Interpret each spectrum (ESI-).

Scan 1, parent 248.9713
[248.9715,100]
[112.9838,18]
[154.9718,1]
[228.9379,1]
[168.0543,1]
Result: Reads as inorganic or metal-containing ion. RT 16.7 min. Energy setting: 25.

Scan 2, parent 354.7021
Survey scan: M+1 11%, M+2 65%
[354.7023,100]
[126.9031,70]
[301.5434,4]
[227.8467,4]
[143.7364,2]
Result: Reads as inorganic or metal-containing ion. A better scan would help confirm this. RT 16.8 min. Energy setting: 25.

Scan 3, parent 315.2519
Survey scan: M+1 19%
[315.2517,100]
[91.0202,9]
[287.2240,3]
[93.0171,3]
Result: Best ion formula, uncertain: C18H35O4-. A better scan would help confirm this. RT 16.7 min. Energy setting: 25.

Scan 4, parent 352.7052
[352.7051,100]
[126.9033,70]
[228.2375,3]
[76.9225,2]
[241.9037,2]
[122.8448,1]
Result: Reads as inorganic or metal-containing ion. RT 16.8 min. Energy setting: 25.

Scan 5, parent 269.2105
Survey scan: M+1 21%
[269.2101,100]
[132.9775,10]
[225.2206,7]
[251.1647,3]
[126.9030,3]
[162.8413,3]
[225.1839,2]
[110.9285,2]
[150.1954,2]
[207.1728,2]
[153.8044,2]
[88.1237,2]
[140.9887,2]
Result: Best ion formula, uncertain: C16H29O3-. RT 16.8 min. Energy setting: 25.

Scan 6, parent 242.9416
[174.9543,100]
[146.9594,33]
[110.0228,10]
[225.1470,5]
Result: Reads as inorganic or metal-containing ion. A better scan would help confirm this. The spectrum may be mixed. RT 16.7 min. Energy setting: 25.

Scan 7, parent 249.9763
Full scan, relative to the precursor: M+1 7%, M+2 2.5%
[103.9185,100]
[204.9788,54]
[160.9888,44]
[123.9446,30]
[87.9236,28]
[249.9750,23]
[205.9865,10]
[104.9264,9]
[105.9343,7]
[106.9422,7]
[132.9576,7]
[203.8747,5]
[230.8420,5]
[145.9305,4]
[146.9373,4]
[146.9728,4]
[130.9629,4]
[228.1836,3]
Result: Reads as inorganic or metal-containing ion. RT 16.8 min. Energy setting: 25.

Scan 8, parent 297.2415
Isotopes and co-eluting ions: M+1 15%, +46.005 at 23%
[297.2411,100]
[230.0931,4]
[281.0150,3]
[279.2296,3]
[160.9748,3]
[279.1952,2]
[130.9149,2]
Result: Best ion formula, uncertain: C18H33O3-. RT 16.9 min. Energy setting: 25.

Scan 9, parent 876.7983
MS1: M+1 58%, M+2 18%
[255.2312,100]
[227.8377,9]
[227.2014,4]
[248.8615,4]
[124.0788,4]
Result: Best ion formula, uncertain: C55H106NO6-. Class: Fatty Acyls. RT 16.7 min. Energy setting: 25.
Annotated peaks: 255.2312 C16H31O2-

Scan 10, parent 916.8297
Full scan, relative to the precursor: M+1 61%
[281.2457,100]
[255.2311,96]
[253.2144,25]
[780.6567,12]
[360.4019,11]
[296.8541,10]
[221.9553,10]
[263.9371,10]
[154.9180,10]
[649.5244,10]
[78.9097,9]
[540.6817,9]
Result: Best ion formula, uncertain: C58H110NO6-. RT 16.9 min. Energy setting: 25.
Annotated peaks: 281.2457 C18H33O2-; 255.2311 C16H31O2-

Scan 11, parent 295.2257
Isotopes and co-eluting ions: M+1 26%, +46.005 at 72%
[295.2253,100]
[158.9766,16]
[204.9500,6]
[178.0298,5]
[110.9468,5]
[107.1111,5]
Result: Reads as inorganic or metal-containing ion. A better scan would help confirm this. RT 16.8 min. Energy setting: 25.

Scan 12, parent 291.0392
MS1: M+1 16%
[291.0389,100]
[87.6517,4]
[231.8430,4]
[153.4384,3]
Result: Reads as inorganic or metal-containing ion. A better scan would help confirm this. RT 16.7 min. Energy setting: 25.

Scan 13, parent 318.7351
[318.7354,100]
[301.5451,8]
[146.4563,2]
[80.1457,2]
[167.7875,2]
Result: Reads as inorganic or metal-containing ion. A better scan would help confirm this. RT 16.8 min. Energy setting: 25.

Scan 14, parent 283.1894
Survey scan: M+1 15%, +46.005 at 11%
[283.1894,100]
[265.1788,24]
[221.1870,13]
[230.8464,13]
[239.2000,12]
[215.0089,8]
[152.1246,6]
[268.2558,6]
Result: Ion formula C16H27O4-; adduct and structure open. A better scan would help confirm this. RT 16.8 min. Energy setting: 25.

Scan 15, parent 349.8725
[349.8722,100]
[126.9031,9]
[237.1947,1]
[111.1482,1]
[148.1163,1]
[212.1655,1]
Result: Reads as inorganic or metal-containing ion. A better scan would help confirm this. RT 16.7 min. Energy setting: 25.

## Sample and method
Instrument: Thermo Q Exactive Plus Orbitrap
Run details: method: negative mode, reversed phase C18; run type: pooled QC; chromatography: Reversed phase; ACQUITY UPLC CSH C18 (100 x 2.1mm,1.7um); material: Liver
Data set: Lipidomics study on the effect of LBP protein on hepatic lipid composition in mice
